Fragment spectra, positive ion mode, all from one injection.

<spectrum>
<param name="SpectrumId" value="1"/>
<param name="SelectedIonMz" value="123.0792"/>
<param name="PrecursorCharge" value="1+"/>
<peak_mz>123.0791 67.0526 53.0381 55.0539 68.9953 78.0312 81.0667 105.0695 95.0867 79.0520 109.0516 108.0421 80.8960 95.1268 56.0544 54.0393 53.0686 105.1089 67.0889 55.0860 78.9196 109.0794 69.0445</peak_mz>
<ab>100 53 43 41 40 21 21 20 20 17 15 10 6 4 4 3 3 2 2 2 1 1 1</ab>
<label>"C8H11O+ (precursor)" "C5H7+ loss of C3H4O" "C4H5+ loss of C4H6O" "C4H7+ loss of C4H4O" "" "" "" "C8H9+ loss of H2O" "" "" "" "" "" "" "" "" "" "" "" "" "" "" ""</label>
</spectrum>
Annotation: Likely formula C8H10O ([M+H]+, ion C8H11O+). (p = 0.78). Eluted at 37.4 min.

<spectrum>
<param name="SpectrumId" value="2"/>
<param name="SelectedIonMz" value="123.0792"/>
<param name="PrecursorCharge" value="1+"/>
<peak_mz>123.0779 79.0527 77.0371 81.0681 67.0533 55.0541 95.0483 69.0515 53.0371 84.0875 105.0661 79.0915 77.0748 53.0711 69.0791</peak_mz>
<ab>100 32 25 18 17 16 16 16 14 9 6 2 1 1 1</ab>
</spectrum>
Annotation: Mass differences fit C2H4 to 95.0483, C2H2O to 81.0681, C2H6O to 77.0371. Low-mass fragments fit 67.0533 C5H7+, 55.0541 C4H7+. Eluted at 37.6 min.

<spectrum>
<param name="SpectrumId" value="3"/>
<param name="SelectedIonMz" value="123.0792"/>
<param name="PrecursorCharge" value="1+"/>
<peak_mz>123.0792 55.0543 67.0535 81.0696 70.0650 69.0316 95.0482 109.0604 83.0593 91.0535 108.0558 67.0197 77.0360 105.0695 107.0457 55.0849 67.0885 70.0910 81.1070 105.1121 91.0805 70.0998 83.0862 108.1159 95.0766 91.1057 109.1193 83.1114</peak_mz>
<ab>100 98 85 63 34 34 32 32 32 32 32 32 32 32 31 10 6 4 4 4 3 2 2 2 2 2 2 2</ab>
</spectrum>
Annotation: Mass differences fit H2O to 105.0695, C2H4 to 95.0482, CH4O to 91.0535, C2H2O to 81.0696. Low-mass fragments fit 105.0695 C8H9+, 91.0535 C7H7+, 83.0593 C4H7N2+, 81.0696 C6H9+, 67.0535 C5H7+, 55.0543 C4H7+. Possible markers: 91.0535 (benzyl or tropylium). Eluted at 37.6 min.

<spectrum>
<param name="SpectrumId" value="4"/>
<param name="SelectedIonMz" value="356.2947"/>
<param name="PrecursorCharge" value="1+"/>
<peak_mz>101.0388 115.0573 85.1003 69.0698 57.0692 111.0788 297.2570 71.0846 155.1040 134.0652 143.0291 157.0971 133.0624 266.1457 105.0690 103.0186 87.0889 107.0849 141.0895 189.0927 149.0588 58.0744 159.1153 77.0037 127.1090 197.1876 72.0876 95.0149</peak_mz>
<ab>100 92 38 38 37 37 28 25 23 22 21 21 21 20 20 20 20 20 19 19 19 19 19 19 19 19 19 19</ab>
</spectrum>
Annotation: Low-mass fragments fit 159.1153 C12H15+, 107.0849 C8H11+, 105.0690 C8H9+, 101.0388 C8H5+, 85.1003 C6H13+, 71.0846 C5H11+, 69.0698 C5H9+, 57.0692 C4H9+. Ranked ion formulas (unconfirmed): C21H42NOS+ (58% of fragment height). Eluted at 37.5 min.

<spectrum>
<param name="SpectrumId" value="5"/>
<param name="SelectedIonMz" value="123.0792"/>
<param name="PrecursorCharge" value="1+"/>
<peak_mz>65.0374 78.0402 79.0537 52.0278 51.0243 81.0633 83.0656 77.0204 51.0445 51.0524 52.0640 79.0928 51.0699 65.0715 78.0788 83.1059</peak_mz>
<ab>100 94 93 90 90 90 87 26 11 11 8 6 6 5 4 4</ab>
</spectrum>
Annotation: Likely formula C8H10O ([M+H]+, ion C8H11O+). Much of the strong signal is not assigned to this ion. Eluted at 37.6 min.

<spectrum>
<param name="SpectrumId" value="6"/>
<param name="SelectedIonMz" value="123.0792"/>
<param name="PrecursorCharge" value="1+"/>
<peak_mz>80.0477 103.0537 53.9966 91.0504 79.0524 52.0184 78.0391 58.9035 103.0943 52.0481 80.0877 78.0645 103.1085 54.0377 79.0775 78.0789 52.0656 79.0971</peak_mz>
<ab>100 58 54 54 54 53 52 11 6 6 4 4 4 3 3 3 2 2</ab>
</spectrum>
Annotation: Best ion formula, uncertain: C8H11O+. Much of the strong signal is not assigned to this ion. Eluted at 37.4 min.

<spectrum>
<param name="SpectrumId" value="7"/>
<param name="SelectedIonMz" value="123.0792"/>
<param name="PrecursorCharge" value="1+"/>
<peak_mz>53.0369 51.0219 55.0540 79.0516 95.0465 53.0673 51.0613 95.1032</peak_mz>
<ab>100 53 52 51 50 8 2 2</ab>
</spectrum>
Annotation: Likely formula C8H10O ([M+H]+, ion C8H11O+). Much of the strong signal is not assigned to this ion. Eluted at 37.1 min.

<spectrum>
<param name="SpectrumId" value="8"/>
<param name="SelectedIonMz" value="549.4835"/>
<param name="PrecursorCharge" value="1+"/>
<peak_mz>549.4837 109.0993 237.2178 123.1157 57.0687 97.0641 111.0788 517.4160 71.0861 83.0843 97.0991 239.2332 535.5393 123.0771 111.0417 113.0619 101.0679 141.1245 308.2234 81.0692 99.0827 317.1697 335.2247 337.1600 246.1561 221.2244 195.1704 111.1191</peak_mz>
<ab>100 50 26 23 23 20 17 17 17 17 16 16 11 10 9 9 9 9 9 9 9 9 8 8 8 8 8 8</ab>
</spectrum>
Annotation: Best ion formula, uncertain: C35H65O4+. Eluted at 37.1 min.

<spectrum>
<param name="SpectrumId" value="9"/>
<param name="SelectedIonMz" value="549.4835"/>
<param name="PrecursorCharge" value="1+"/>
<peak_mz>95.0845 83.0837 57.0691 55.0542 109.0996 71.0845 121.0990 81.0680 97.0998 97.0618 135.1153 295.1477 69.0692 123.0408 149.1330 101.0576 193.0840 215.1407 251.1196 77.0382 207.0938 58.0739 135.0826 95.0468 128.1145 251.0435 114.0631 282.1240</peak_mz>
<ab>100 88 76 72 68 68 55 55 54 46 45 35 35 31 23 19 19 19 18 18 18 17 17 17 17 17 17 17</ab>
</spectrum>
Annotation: Best ion formula, uncertain: C35H65O4+. A better scan would help confirm this. Eluted at 37.8 min.

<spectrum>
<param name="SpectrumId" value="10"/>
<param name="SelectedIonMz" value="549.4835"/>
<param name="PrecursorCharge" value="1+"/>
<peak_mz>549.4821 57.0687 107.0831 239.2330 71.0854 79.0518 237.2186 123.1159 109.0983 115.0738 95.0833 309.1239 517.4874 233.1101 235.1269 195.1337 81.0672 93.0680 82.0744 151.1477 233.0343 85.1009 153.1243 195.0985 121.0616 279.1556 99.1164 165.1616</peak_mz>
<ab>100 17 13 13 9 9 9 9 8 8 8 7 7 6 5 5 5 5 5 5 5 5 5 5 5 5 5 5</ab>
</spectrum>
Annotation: Best ion formula, uncertain: C35H65O4+. A better scan would help confirm this. Eluted at 37.8 min.

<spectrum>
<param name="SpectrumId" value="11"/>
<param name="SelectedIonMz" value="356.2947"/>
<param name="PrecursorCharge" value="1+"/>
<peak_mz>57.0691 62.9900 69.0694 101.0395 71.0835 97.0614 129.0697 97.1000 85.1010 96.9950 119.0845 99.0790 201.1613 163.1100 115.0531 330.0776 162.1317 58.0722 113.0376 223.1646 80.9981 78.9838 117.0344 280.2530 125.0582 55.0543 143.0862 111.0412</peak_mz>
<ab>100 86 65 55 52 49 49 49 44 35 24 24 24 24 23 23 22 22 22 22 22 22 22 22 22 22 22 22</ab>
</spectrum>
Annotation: Low-mass fragments fit 129.0697 C10H9+, 119.0845 C9H11+, 115.0531 C9H7+, 113.0376 C9H5+, 97.1000 C7H13+, 85.1010 C6H13+, 69.0694 C5H9+, 57.0691 C4H9+, 55.0543 C4H7+. Ranked ion formulas (unconfirmed): C21H42NOS+ (58% of fragment height). Eluted at 37.4 min.

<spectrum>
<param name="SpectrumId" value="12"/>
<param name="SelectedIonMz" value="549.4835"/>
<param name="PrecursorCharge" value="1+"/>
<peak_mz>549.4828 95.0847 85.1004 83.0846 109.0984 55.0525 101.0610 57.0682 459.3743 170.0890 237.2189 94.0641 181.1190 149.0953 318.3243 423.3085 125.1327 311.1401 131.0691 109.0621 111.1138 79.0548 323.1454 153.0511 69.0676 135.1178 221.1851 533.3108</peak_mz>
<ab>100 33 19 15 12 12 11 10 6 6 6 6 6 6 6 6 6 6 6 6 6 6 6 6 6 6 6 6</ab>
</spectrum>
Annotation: The ion is C35H65O4+. A better scan would help confirm this. Eluted at 37.3 min.

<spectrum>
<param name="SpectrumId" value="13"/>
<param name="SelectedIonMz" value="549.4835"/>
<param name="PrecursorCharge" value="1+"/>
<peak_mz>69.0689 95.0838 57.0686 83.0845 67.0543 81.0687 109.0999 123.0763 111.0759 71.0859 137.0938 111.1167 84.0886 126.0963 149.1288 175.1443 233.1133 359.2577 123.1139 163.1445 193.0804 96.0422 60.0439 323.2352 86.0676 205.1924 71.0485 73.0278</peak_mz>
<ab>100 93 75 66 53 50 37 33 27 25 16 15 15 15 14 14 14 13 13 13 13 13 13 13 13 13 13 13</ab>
<label>"C5H9+" "C7H11+" "C4H9+" "C6H11+" "C5H7+" "C6H9+" "C8H13+" "" "" "C5H11+" "" "C8H15+" "" "" "" "" "" "" "" "" "" "" "" "" "" "C15H25+" "C4H7O+" "C3H5O2+"</label>
</spectrum>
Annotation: Best ion formula, uncertain: C35H65O4+. (p = 0.54). Eluted at 37.3 min.

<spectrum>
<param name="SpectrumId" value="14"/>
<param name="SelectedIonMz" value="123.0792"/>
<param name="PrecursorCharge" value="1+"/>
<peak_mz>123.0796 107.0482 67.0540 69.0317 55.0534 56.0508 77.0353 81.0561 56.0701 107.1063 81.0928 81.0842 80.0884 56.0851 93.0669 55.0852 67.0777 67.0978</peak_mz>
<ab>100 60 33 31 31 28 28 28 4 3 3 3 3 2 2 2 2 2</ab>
<label>"C8H11O+ (precursor)" "C7H7O+ loss of CH4" "C5H7+ loss of C3H4O" "" "C4H7+ loss of C4H4O" "" "" "" "" "" "" "" "" "" "" "" "" ""</label>
</spectrum>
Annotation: Likely formula C8H10O ([M+H]+, ion C8H11O+). (p = 0.81). Eluted at 37.2 min.
Ranked candidates for C8H10O [M+H]+: 2,6-Xylenol, Cc1cccc(C)c1O: 0.39; cycloocta-1,3,5-trien-1-ol, OC1=CC=CC=CCC1: 0.03; something else: 0.58

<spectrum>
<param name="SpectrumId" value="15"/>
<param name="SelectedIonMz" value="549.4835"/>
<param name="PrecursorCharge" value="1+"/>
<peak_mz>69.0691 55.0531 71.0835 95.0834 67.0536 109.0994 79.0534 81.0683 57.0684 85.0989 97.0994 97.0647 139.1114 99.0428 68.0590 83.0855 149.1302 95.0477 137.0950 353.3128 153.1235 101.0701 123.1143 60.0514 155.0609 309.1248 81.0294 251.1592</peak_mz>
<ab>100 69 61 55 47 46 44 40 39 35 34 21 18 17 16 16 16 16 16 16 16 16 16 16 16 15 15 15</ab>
<label>"C5H9+" "C4H7+" "" "" "C5H7+" "C8H13+" "C6H7+" "C6H9+" "C4H9+" "" "C7H13+" "C6H9O+" "C9H15O+" "C5H7O2+" "" "C6H11+" "C11H17+" "C6H7O+" "C9H13O+" "" "" "" "" "" "" "" "" ""</label>
</spectrum>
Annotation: Likely formula C35H66O5 ([M+H-H2O]+, ion C35H65O4+). A better scan would help confirm this. (p = 0.90). Eluted at 37.1 min.

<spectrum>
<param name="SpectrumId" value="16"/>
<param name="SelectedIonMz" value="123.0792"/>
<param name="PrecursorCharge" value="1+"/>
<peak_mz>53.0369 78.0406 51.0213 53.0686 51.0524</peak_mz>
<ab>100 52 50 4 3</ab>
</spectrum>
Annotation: The ion is C8H11O+. A better scan would help confirm this. Much of the strong signal is not assigned to this ion. Eluted at 37.2 min.

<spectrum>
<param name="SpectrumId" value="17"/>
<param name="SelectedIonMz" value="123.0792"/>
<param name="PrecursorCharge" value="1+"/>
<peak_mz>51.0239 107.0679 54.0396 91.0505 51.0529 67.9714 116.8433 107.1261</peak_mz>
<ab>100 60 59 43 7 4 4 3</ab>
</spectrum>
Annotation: Likely formula C8H10O ([M+H]+, ion C8H11O+). Much of the strong signal is not assigned to this ion. Eluted at 37.6 min.

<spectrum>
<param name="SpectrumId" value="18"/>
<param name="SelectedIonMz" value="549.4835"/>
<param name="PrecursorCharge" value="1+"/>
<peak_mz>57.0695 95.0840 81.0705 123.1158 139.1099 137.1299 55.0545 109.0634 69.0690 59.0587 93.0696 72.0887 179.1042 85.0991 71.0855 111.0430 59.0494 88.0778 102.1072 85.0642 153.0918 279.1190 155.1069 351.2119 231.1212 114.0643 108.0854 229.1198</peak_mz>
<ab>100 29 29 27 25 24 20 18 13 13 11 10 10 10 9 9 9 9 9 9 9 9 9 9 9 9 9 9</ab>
<label>"C4H9+" "C7H11+" "" "C9H15+" "C9H15O+" "" "C4H7+" "C7H9O+" "C5H9+" "" "C7H9+" "" "C11H15O2+" "" "C5H11+" "C6H7O2+" "C3H7O+" "" "" "C5H9O+" "" "" "" "" "" "" "" ""</label>
</spectrum>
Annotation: Likely formula C35H66O5 ([M+H-H2O]+, ion C35H65O4+). A better scan would help confirm this. (p = 0.90). Eluted at 37.0 min.

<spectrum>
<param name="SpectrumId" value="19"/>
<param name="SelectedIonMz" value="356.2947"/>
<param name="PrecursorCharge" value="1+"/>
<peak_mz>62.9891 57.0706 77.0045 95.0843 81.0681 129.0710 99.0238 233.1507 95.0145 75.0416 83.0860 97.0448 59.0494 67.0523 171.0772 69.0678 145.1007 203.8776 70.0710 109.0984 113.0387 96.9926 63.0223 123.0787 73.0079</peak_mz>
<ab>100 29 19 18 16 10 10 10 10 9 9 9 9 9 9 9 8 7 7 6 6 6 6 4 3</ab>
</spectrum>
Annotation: Low-mass fragments fit 145.1007 C11H13+, 113.0387 C9H5+, 95.0843 C7H11+, 63.0223 C5H3+, 59.0494 C3H7O+. Ranked ion formulas (unconfirmed): C21H42NOS+ (34% of fragment height). Eluted at 37.4 min.

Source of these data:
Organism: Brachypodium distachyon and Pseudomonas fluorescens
MS platform: 6520 Quadrupole Time-of-Flight LC/MS
Strain: Bd21 and SBW25
Material: plant growth solution
Project: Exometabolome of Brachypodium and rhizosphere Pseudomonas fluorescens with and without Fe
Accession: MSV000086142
